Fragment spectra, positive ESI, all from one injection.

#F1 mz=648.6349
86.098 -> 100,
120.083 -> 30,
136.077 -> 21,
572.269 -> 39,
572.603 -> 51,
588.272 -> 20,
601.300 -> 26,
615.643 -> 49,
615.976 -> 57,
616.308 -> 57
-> Fragments with one fitting formula: 136.077 C8H10NO+. Commonly read as 136.077 (tyrosine immonium), though other structures fit. tR 170 s.

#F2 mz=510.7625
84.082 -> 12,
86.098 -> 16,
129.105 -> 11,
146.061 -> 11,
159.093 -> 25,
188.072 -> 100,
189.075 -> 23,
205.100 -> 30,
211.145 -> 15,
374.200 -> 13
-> Fragments with one fitting formula: 84.082 C5H10N+. tR 160 s.

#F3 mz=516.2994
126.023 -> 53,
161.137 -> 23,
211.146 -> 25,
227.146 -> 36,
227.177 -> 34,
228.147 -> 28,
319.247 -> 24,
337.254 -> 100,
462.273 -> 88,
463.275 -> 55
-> Composition C26H46NO7S+; not identified further. tR 238 s.
Possible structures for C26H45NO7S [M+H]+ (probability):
  taurohyocholic acid, CC(CCC(=O)NCCS(=O)(=O)O)C1CCC2C3C(O)C(O)C4CC(O)CCC4(C)C3CCC12C: 0.15
  CC(CCC(=O)NCCS(=O)(=O)O)C1CCC2C3(O)CCC4CC(O)CCC4(C)C3CC(O)C12C: 0.04
  CC(CCC(=O)NCCS(=O)(=O)O)C1CCC2C3CC(O)C4CC(O)CCC4(C)C3CC(O)C12C: 0.04
  something else: 0.77
Peak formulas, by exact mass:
  126.023 = C2H8NO3S+
  161.137 = C9H21S+
  227.146 = C13H23OS+

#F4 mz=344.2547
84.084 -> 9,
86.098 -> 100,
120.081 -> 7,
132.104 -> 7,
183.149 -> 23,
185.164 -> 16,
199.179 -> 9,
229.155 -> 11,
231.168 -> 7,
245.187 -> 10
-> Ion C17H34N3O4+, likely [M+H]+ of C17H33N3O4; structure open. Much of the strong signal is not assigned to this ion. tR 157 s.

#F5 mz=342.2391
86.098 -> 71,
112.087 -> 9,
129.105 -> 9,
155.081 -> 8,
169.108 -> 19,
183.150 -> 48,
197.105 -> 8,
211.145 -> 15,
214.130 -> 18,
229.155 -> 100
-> Tentatively diprotin A, CCC(C)C(N)C(=O)N1CCCC1C(=O)NC(C(=O)O)C(C)CC or a related isomer (C17H31N3O4, [M+H]+). Likely class: Carboxylic acids and derivatives. tR 154 s.
Possible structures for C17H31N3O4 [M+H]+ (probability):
  diprotin A, CCC(C)C(N)C(=O)N1CCCC1C(=O)NC(C(=O)O)C(C)CC: 0.37
  Ile-Pro-Leu, CCC(C)C(N)C(=O)N1CCCC1C(=O)NC(CC(C)C)C(=O)O: 0.07
  Leu-Pro-Ile, CCC(C)C(NC(=O)C1CCCN1C(=O)C(N)CC(C)C)C(=O)O: 0.07
  something else: 0.49
Peak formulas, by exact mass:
  112.087 = C5H10N3+
  155.081 = C7H11N2O2+
  183.150 = C10H19N2O+
  211.145 = C11H19N2O2+
  229.155 = C11H21N2O3+

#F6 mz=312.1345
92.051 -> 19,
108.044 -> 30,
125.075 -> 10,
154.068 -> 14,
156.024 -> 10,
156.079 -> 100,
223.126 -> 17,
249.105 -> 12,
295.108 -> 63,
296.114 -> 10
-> Ion C17H18N3O3+, likely [M+H]+ of C17H17N3O3; structure open. tR 202 s.

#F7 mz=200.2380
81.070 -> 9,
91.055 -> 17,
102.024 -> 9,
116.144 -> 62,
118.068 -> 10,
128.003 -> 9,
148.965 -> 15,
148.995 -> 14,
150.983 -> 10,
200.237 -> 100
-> Best ion formula, uncertain: C13H30N+. tR 231 s.

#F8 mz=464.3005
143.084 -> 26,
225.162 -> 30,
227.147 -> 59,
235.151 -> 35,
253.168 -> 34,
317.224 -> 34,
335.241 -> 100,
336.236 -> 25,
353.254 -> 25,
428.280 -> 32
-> Composition C26H42NO6+; not identified further. This scan alone may not settle the call. tR 231 s.

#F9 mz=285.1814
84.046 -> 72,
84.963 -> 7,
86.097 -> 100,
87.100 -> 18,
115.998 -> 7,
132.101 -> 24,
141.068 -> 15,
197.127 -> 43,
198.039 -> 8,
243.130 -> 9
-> Best ion formula, uncertain: C14H25N2O4+. tR 212 s.

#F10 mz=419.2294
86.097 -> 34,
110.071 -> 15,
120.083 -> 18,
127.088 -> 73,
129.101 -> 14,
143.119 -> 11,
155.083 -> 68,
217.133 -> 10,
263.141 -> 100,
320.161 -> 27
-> Best ion formula, uncertain: C21H31N4O5+. This scan alone may not settle the call. tR 155 s.

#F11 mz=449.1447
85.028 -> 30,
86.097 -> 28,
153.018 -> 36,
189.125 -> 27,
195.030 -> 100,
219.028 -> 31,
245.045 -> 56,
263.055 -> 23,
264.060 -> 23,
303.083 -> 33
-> Fragments with one fitting formula: 86.097 C5H12N+, 85.028 C4H5O2+. Commonly read as 86.097 (leucine or isoleucine immonium), though other structures fit. tR 171 s.

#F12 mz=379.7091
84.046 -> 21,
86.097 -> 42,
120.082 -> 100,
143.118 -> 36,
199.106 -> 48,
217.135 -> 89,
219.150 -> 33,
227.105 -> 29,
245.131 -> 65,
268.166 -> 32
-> Unknown. tR 167 s.

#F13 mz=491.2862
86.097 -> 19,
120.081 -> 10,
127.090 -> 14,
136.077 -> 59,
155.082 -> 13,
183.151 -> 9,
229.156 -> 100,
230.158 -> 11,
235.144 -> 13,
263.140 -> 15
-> Ion C25H39N4O6+, likely [M+H]+ of C25H38N4O6; structure open. tR 155 s.
Possible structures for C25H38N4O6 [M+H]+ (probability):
  tyrosyl-l-valyl-l-prolyl-l-leucine, CC(C)CC(NC(=O)C1CCCN1C(=O)C(NC(=O)C(N)Cc1ccc(O)cc1)C(C)C)C(=O)O: 0.23
  CCC(C)C(NC(=O)C1CCCN1C(=O)C(NC(=O)C(N)Cc1ccc(O)cc1)C(C)C)C(=O)O (in silico): 0.03
  something else: 0.74
Peak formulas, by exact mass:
  86.097 = C5H12N+
  120.081 = C8H10N+
  155.082 = C7H11N2O2+
  229.156 = C11H21N2O3+
  235.144 = C13H19N2O2+
  263.140 = C14H19N2O3+

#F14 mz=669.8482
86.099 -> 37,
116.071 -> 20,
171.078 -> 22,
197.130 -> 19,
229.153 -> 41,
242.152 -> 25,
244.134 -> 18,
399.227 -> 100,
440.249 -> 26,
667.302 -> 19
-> Fragments with one fitting formula: 116.071 C5H10NO2+. tR 158 s.

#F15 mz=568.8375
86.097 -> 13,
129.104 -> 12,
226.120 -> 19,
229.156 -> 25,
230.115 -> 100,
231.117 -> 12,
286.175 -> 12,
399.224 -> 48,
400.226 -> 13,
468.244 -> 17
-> Unknown. tR 153 s.

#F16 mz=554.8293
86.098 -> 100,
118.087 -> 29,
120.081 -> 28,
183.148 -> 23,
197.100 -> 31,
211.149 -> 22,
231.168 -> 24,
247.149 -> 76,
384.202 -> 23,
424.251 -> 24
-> Fragments with one fitting formula: 120.081 C8H10N+, 118.087 C5H12NO2+. Commonly read as 120.081 (phenylalanine immonium), though other structures fit. tR 208 s.

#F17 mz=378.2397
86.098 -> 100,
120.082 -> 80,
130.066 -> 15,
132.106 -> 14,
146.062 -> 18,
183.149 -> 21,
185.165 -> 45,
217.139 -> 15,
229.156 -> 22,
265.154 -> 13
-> Best ion formula, uncertain: C20H32N3O4+. tR 162 s.

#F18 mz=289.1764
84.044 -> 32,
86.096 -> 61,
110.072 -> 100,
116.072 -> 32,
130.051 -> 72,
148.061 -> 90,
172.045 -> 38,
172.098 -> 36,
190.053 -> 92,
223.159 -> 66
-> Best ion formula, uncertain: C13H25N2O5+. tR 149 s.

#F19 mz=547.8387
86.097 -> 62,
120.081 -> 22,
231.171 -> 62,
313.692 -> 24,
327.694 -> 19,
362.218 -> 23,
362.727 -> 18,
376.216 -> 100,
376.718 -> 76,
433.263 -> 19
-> Fragments with one fitting formula: 120.081 C8H10N+, 86.097 C5H12N+. Commonly read as 120.081 (phenylalanine immonium), 86.097 (leucine or isoleucine immonium), though other structures fit. tR 181 s.

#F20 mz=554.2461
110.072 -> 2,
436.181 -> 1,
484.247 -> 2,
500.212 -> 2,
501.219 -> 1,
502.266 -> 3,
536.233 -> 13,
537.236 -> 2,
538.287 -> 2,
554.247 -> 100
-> Ranked ion formulas (unconfirmed): C27H37N3NaO8+ (score 0.16, explains 67%). Precursor loses H2O to 536.233. tR 239 s.

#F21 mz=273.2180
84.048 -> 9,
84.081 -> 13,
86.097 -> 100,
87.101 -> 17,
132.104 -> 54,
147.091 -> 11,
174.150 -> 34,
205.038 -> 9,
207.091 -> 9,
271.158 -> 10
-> Best ion formula, uncertain: C14H29N2O3+. tR 183 s.

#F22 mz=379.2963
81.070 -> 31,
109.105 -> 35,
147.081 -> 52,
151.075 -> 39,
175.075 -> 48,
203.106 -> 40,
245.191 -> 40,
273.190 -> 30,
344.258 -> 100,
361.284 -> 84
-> Best ion formula, uncertain: C22H39N2O3+. tR 240 s.
Peak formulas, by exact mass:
  81.070 = C6H9+
  147.081 = C10H11O+
  151.075 = C9H11O2+
  175.075 = C11H11O2+
  203.106 = C13H15O2+
  245.191 = C17H25O+
  344.258 = C22H34NO2+
  361.284 = C22H37N2O2+

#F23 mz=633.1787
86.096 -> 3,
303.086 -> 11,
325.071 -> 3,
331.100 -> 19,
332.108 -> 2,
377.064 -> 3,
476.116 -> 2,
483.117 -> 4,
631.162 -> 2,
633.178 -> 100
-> Fragments with one fitting formula: 86.096 C5H12N+. Commonly read as 86.096 (leucine or isoleucine immonium), though other structures fit. tR 171 s.

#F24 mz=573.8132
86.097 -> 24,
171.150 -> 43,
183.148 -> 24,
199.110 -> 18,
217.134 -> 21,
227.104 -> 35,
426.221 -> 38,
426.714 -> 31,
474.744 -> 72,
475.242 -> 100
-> Fragments with one fitting formula: 171.150 C9H19N2O+, 86.097 C5H12N+. Commonly read as 86.097 (leucine or isoleucine immonium), though other structures fit. tR 186 s.

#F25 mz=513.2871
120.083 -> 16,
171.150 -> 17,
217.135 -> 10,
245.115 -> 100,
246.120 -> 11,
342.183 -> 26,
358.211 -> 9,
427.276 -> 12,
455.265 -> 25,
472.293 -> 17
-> Unknown. tR 174 s.

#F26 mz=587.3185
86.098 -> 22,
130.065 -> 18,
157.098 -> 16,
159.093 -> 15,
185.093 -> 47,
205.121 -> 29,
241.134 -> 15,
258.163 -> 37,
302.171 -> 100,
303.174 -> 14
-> Best ion formula, uncertain: C29H43N6O7+. tR 160 s.
Possible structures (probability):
  DADLE, CC(C)CC(NC(=O)C(Cc1ccccc1)NC(=O)CNC(=O)C(C)NC(=O)C(N)Cc1ccc(O)cc1)C(=O)O as [M+NH4]+: 0.07
  CCC(C)C(NC(C)=O)C(=O)NC(C(=O)NC(Cc1c[nH]c2ccccc12)C(=O)NC(CC(=O)O)C(N)=O)C(C)CC as [M+H]+: 0.03
  something else: 0.90
Peak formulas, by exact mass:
  130.065 = C9H8N+
  185.093 = C8H13N2O3+
  205.121 = C9H13N6+
  241.134 = C15H17N2O+
  258.163 = C17H22O2+•
  302.171 = C13H24N3O5+

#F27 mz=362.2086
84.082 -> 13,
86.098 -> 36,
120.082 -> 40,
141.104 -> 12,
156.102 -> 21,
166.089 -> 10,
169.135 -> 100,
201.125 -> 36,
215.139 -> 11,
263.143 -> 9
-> Best ion formula, uncertain: C19H28N3O4+. tR 153 s.

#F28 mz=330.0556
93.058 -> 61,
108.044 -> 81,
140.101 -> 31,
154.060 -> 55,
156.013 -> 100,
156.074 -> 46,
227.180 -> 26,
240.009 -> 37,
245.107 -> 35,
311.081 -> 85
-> Fragments with one fitting formula: 154.060 C6H8N3O2+. tR 205 s.

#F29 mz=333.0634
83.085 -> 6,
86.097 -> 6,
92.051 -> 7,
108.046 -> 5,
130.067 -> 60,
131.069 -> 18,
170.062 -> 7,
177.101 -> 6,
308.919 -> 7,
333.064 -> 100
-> Best ion formula, uncertain: C12H14N4NaO4S+. Another ion of the same compound would help confirm this. tR 205 s.

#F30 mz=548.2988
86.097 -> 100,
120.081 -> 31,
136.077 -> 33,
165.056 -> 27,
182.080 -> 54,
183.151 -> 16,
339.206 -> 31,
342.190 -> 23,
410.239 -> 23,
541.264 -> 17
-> Fragments with one fitting formula: 120.081 C8H10N+, 86.097 C5H12N+. Commonly read as 120.081 (phenylalanine immonium), 86.097 (leucine or isoleucine immonium), though other structures fit. tR 218 s.

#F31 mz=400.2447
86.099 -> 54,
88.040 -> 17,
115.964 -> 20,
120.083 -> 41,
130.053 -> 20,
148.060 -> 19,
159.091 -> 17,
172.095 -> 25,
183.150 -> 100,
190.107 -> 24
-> Best ion formula, uncertain: C19H34N3O6+. tR 162 s.

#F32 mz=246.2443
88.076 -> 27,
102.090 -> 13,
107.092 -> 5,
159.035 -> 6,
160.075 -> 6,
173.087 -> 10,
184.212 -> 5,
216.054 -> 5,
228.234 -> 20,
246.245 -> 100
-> Precursor loses H2O to 228.234. Fragments with one fitting formula: 88.076 C4H10NO+. tR 219 s.

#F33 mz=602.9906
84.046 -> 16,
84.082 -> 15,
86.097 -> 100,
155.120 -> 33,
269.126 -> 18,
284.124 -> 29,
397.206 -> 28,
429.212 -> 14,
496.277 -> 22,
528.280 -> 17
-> Fragments with one fitting formula: 86.097 C5H12N+. Commonly read as 86.097 (leucine or isoleucine immonium), though other structures fit. tR 179 s.

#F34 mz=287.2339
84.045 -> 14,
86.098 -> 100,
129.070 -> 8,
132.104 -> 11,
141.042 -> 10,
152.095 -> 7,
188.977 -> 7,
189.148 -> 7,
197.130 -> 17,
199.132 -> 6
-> Best ion formula, uncertain: C15H31N2O3+. tR 196 s.

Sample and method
Source given for the study: multiple bacteria species
MS platform: maXis
Study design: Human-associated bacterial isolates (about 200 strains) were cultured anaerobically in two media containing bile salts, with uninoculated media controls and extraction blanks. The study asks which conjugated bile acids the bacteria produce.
Strain: Coprobacillus sp. 8_2_54BFAA
Extract: methanol
Method: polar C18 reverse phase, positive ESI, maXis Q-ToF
Time: 72 h anaerobic incubation
Material: bacterial culture
Medium: fecal culture medium with bile salts
Project: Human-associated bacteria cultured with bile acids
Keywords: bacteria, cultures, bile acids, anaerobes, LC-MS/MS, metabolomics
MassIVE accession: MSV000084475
